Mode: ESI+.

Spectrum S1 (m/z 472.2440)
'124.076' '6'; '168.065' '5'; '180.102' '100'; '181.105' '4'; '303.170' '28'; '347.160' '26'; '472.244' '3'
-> Tentative formulas, best first: C25H34N3O6+ (92% of fragment height). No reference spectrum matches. Eluted at 226 s.

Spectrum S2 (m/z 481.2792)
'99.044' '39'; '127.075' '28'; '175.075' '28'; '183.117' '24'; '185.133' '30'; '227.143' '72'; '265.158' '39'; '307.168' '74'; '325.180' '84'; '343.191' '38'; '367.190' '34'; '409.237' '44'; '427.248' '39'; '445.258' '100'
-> Best ion formula, uncertain: C26H41O8+. This ion alone may not settle the call. Eluted at 227 s.
Peak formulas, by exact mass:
99.044: C5H7O2+
127.075: C7H11O2+
175.075: C11H11O2+
183.117: C14H15+
185.133: C14H17+
227.143: C16H19O+
367.190: C23H27O4+
409.237: C26H33O4+
427.248: C26H35O5+
445.258: C26H37O6+

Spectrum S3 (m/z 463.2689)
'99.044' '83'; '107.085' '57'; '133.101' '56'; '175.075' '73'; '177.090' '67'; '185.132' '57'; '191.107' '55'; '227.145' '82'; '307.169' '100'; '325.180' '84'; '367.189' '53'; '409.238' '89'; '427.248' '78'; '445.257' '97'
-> Best ion formula, uncertain: C26H39O7+. Eluted at 228 s.
Peak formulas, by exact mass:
99.044: C5H7O2+
107.085: C8H11+
133.101: C10H13+
175.075: C11H11O2+
177.090: C11H13O2+
185.132: C14H17+
191.107: C12H15O2+
367.189: C23H27O4+
409.238: C26H33O4+
427.248: C26H35O5+
445.257: C26H37O6+

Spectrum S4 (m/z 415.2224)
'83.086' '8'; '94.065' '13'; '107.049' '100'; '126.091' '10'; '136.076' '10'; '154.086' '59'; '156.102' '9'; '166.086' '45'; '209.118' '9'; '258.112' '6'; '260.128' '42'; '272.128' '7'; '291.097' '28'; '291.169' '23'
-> C23H31N2O5+; most likely C23H30N2O5 as [M+H]+. No structure assigned. Eluted at 229 s.
Peak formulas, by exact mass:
83.086: C6H11+
94.065: C6H8N+
107.049: C7H7O+
126.091: C7H12NO+
136.076: C8H10NO+
154.086: C8H12NO2+
156.102: C8H14NO2+
166.086: C9H12NO2+
209.118: C12H17O3+
258.112: C15H16NO3+
260.128: C15H18NO3+
272.128: C16H18NO3+
291.097: C14H15N2O5+
291.169: C16H23N2O3+

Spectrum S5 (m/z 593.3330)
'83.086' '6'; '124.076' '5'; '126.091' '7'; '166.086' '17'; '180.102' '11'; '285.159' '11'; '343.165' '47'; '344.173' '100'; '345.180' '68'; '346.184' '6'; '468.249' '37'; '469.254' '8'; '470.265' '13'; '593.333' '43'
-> C33H45N4O6+; most likely C33H44N4O6 as [M+H]+. No structure assigned. Class: Tetrapyrroles and derivatives. Eluted at 229 s.
Peak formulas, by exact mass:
83.086: C6H11+
124.076: C7H10NO+
126.091: C7H12NO+
166.086: C9H12NO2+
180.102: C10H14NO2+
285.159: C17H21N2O2+
343.165: C19H23N2O4+
344.173: C19H24N2O4+•
345.180: C19H25N2O4+
468.249: C26H34N3O5+
470.265: C26H36N3O5+
593.333: C33H45N4O6+ precursor
Possible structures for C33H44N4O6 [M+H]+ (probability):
CCC1=C(C)C(=O)NC1CC1=NC(=Cc2[nH]c(CC3NC(=O)C(CC)C3C)c(C)c2CCC(=O)O)C(CCC(=O)O)=C1C (in silico) 12%
CCC=C(C)C(Cc1[nH]c(C=C2N=C(CC3NC(=O)C(C)=C3CC)C(C)=C2CCC(=O)O)c(CCC(=O)O)c1C)NC=O 4%
not listed 84%

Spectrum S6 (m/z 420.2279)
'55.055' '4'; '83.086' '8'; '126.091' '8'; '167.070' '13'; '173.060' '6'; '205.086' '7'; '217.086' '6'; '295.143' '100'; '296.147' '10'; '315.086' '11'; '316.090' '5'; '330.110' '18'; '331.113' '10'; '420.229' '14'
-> Best ion formula, uncertain: C25H30N3O3+. This scan alone may not settle the call. Eluted at 229 s.
Peak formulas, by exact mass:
55.055: C4H7+
83.086: C6H11+
126.091: C7H12NO+
167.070: C9H11O3+
173.060: C11H9O2+
205.086: C12H13O3+
217.086: C13H13O3+
295.143: C18H19N2O2+
420.229: C25H30N3O3+ precursor

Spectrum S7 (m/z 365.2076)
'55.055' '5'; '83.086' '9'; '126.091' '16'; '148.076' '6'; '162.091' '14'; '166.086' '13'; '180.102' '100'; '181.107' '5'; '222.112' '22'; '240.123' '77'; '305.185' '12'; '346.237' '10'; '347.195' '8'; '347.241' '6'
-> Tentative formulas, best first: C19H29N2O5+ (83% of fragment height). The first would be C19H28N2O5 as [M+H]+. Assuming C19H29N2O5+: assigned ions: 347.195 C19H27N2O4+, 305.185 C17H25N2O3+, 240.123 C12H18NO4+, 222.112 C12H16NO3+, 180.102 C10H14NO2+, 166.086 C9H12NO2+, 162.091 C10H12NO+, 148.076 C9H10NO+, 126.091 C7H12NO+, 83.086 C6H11+, 55.055 C4H7+. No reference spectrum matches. Eluted at 232 s.

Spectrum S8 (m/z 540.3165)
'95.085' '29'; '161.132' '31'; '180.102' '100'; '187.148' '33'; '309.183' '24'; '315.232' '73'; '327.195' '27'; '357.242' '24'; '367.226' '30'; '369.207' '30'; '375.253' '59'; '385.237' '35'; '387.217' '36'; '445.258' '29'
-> Best ion formula, uncertain: C28H46NO9+. Eluted at 233 s.
Peak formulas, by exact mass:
95.085: C7H11+
161.132: C12H17+
180.102: C10H14NO2+
187.148: C14H19+
315.232: C21H31O2+
357.242: C23H33O3+
375.253: C23H35O4+
445.258: C26H37O6+

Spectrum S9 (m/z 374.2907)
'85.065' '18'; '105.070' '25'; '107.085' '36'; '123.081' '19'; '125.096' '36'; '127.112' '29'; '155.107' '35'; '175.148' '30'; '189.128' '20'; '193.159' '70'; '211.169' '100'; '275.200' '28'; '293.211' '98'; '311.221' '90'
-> Tentative formulas, best first: C20H40NO5+ (100% of fragment height). Assuming C20H40NO5+: peaks explained: 311.221 C18H31O4+, 293.211 C18H29O3+, 275.200 C18H27O2+, 211.169 C13H23O2+, 193.159 C13H21O+, 189.128 C13H17O+, 175.148 C13H19+, 155.107 C9H15O2+, 127.112 C8H15O+, 125.096 C8H13O+, 123.081 C8H11O+, 107.085 C8H11+, 105.070 C8H9+, 85.065 C5H9O+. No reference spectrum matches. Eluted at 235 s.

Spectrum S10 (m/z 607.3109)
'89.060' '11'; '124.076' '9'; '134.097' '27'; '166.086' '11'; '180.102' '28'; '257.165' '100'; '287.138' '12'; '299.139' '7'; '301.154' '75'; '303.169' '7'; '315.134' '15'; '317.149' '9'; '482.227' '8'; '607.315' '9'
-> C33H43N4O7+; most likely C33H42N4O7 as [M+H]+. No structure assigned. Class: Tetrapyrroles and derivatives. Eluted at 235 s.
Peak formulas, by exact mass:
124.076: C7H10NO+
134.097: C9H12N+
166.086: C9H12NO2+
180.102: C10H14NO2+
257.165: C16H21N2O+
287.138: C16H19N2O3+
299.139: C17H19N2O3+
301.154: C17H21N2O3+
303.169: C17H23N2O3+
315.134: C17H19N2O4+
317.149: C17H21N2O4+
482.227: C26H32N3O6+
607.315: C33H43N4O7+ precursor

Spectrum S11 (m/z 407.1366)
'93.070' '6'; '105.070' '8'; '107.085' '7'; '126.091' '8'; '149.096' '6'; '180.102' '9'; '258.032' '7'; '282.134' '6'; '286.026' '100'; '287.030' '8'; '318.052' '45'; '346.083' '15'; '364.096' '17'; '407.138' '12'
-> [M+H]+ of C20H23ClN2O5, probably Amlodipine metabolite M9, CCOC(=O)c1c(COCCN)nc(C)c(C(=O)OC)c1-c1ccccc1Cl. Eluted at 236 s.

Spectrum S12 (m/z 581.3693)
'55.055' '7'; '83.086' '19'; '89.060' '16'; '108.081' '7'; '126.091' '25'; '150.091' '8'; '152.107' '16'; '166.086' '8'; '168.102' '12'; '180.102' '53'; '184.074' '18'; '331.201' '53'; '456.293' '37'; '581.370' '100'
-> By mass alone: 152.107 C9H14NO+, 108.081 C7H10N+, 89.060 C4H9O2+, 83.086 C6H11+, 55.055 C4H7+. Often a marker: 89.060 (polyethylene glycol unit); isomers are possible. Formula: undetermined. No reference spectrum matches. Eluted at 236 s.

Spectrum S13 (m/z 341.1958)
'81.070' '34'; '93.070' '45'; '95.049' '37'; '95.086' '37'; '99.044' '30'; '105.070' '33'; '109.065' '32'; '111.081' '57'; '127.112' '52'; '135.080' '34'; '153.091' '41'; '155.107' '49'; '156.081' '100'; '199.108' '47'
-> Composition C18H29O6+; not identified further. This scan alone may not settle the call. Eluted at 237 s.
Peak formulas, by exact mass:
81.070: C6H9+
93.070: C7H9+
95.049: C6H7O+
95.086: C7H11+
99.044: C5H7O2+
105.070: C8H9+
109.065: C7H9O+
111.081: C7H11O+
127.112: C8H15O+
135.080: C9H11O+
153.091: C9H13O2+
155.107: C9H15O2+

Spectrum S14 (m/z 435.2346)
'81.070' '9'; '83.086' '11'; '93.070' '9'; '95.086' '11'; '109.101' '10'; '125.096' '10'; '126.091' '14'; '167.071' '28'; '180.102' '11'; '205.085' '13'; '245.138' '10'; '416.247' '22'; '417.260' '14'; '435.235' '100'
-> By mass alone: 125.096 C8H13O+, 109.101 C8H13+, 95.086 C7H11+, 93.070 C7H9+, 83.086 C6H11+, 81.070 C6H9+. Formula: undetermined. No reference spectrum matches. Eluted at 237 s.

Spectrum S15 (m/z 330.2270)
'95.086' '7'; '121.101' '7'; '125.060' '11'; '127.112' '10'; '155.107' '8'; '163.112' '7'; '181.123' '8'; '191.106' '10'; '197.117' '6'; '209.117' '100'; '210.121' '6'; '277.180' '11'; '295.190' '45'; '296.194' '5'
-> C17H32NO5+; most likely C17H28O5 as [M+NH4]+. No structure assigned. Much of the strong signal is not assigned to this ion. Eluted at 238 s.

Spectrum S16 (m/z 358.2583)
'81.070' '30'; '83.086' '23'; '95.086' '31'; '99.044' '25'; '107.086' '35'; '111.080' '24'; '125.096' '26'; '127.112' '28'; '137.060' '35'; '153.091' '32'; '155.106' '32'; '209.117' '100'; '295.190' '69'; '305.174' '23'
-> Best ion formula, uncertain: C19H36NO5+. This spectrum alone may not be enough to confirm it. Eluted at 238 s.
Peak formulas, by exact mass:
81.070: C6H9+
83.086: C6H11+
95.086: C7H11+
99.044: C5H7O2+
107.086: C8H11+
111.080: C7H11O+
125.096: C8H13O+
127.112: C8H15O+
137.060: C8H9O2+
153.091: C9H13O2+
155.106: C9H15O2+
295.190: C17H27O4+

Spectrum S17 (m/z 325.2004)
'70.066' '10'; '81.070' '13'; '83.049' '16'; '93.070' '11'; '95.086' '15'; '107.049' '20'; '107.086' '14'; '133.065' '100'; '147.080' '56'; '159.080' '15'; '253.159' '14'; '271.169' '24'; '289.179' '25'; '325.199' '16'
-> Precursor loses 2 H2O to 289.179, 3 H2O to 271.169. By mass alone: 107.086 C8H11+, 95.086 C7H11+, 93.070 C7H9+, 83.049 C5H7O+, 81.070 C6H9+, 70.066 C4H8N+. Formula: undetermined. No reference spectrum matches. Eluted at 238 s.

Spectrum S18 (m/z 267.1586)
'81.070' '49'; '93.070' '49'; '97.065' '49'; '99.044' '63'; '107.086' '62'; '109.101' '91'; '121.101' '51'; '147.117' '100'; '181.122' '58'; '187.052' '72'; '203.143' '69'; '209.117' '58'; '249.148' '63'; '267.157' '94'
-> Precursor loses H2O to 249.148, CH2O2 + H2O to 203.143, C6H10O4 to 121.101. By mass alone: 147.117 C11H15+, 121.101 C9H13+, 109.101 C8H13+, 107.086 C8H11+, 93.070 C7H9+, 81.070 C6H9+. Formula: undetermined. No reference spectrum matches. Eluted at 239 s.

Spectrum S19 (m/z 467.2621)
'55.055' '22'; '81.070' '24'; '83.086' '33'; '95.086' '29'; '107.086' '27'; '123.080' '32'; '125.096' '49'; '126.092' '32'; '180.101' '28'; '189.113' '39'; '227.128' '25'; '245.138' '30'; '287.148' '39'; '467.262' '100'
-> C23H40NaO8+; most likely C23H40O8 as [M+Na]+. No structure assigned. This scan alone may not settle the call. Eluted at 239 s.
Peak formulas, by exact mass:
55.055: C4H7+
81.070: C6H9+
83.086: C6H11+
95.086: C7H11+
107.086: C8H11+
123.080: C8H11O+
125.096: C8H13O+
189.113: C9H17O4+
227.128: C12H19O4+
245.138: C12H21O5+
467.262: C23H40NaO8+ precursor

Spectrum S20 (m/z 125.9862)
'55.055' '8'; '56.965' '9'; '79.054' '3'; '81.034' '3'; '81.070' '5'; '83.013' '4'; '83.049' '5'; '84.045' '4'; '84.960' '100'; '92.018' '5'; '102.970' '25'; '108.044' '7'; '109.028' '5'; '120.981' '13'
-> Probably not a sample metabolite as such: calcium adduct ion, CaC3H4NO2+. Eluted at 239 s.

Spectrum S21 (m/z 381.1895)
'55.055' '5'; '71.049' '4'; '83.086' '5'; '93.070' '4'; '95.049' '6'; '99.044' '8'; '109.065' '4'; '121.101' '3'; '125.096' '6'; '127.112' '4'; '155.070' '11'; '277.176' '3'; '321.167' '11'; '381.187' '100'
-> By mass alone: 121.101 C9H13+, 93.070 C7H9+, 83.086 C6H11+, 71.049 C4H7O+, 55.055 C4H7+. Formula: undetermined. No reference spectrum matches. Eluted at 239 s.

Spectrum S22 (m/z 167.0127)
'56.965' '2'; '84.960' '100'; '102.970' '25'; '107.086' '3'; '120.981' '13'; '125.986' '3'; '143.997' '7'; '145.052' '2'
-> Reads as inorganic or metal-containing ion. Eluted at 240 s.

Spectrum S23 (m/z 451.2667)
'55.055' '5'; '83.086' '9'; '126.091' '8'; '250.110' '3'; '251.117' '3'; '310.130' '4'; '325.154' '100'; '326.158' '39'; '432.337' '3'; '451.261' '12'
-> By mass alone: 83.086 C6H11+, 55.055 C4H7+. Formula: undetermined. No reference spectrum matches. Eluted at 241 s.

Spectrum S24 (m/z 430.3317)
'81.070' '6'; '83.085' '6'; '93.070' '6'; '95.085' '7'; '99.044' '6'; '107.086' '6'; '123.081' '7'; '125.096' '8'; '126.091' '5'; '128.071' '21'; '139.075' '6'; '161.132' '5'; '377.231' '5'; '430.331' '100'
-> Best ion formula, uncertain: C27H44NO3+. Eluted at 241 s.
Peak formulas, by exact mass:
81.070: C6H9+
83.085: C6H11+
93.070: C7H9+
95.085: C7H11+
99.044: C5H7O2+
107.086: C8H11+
123.081: C8H11O+
125.096: C8H13O+
126.091: C7H12NO+
128.071: C6H10NO2+
139.075: C8H11O2+
161.132: C12H17+
430.331: C27H44NO3+ precursor

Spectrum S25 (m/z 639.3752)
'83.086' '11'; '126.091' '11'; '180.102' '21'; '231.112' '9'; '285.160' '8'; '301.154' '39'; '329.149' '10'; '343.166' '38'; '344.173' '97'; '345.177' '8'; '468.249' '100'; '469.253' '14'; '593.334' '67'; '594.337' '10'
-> Best ion formula, uncertain: C35H51N4O7+. Class: Tetrapyrroles and derivatives. Eluted at 242 s.
Peak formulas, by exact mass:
83.086: C6H11+
126.091: C7H12NO+
180.102: C10H14NO2+
231.112: C13H15N2O2+
285.160: C17H21N2O2+
301.154: C17H21N2O3+
329.149: C18H21N2O4+
343.166: C19H23N2O4+
344.173: C19H24N2O4+•
468.249: C26H34N3O5+
593.334: C33H45N4O6+

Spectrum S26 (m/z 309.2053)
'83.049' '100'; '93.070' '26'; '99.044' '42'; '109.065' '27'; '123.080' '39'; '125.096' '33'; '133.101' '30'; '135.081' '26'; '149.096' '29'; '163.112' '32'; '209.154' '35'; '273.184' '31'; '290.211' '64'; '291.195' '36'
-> C18H29O4+; most likely C18H28O4 as [M+H]+. No structure assigned. Eluted at 242 s.
Peak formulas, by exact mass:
83.049: C5H7O+
93.070: C7H9+
99.044: C5H7O2+
109.065: C7H9O+
123.080: C8H11O+
125.096: C8H13O+
133.101: C10H13+
135.081: C9H11O+
149.096: C10H13O+
163.112: C11H15O+
209.154: C13H21O2+
273.184: C18H25O2+
291.195: C18H27O3+

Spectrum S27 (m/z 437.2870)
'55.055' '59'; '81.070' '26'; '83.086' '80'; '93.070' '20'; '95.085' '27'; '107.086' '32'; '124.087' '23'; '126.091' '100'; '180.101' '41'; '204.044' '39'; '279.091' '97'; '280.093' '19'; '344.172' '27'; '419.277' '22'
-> Precursor loses H2O to 419.277. By mass alone: 107.086 C8H11+, 95.085 C7H11+, 93.070 C7H9+, 83.086 C6H11+, 81.070 C6H9+, 55.055 C4H7+. Formula: undetermined. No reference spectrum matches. Eluted at 243 s.

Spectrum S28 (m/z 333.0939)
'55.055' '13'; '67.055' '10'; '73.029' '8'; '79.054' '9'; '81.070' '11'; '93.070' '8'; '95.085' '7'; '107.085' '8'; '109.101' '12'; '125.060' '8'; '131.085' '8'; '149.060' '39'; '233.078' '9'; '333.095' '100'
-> Best ion formula, uncertain: C15H18NaO7+. Eluted at 244 s.
Peak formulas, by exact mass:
55.055: C4H7+
67.055: C5H7+
73.029: C3H5O2+
79.054: C6H7+
81.070: C6H9+
93.070: C7H9+
95.085: C7H11+
107.085: C8H11+
109.101: C8H13+
125.060: C7H9O2+
131.085: C10H11+
149.060: C9H9O2+
233.078: C11H14NaO4+
333.095: C15H18NaO7+ precursor

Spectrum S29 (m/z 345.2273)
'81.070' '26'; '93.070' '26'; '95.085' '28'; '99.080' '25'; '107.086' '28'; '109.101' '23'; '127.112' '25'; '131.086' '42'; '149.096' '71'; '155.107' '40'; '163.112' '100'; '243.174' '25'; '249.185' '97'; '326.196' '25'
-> Best ion formula, uncertain: C18H33O6+. Eluted at 244 s.
Peak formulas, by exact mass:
81.070: C6H9+
93.070: C7H9+
95.085: C7H11+
99.080: C6H11O+
107.086: C8H11+
109.101: C8H13+
127.112: C8H15O+
131.086: C10H11+
149.096: C10H13O+
155.107: C9H15O2+
163.112: C11H15O+
243.174: C17H23O+
249.185: C16H25O2+

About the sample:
Source: Homo sapiens
Acquired on: Q Exactive
Material: feces
Method: C18 RP-UHPLC Q Exactive positive
Dose: 10 mg feces
Project: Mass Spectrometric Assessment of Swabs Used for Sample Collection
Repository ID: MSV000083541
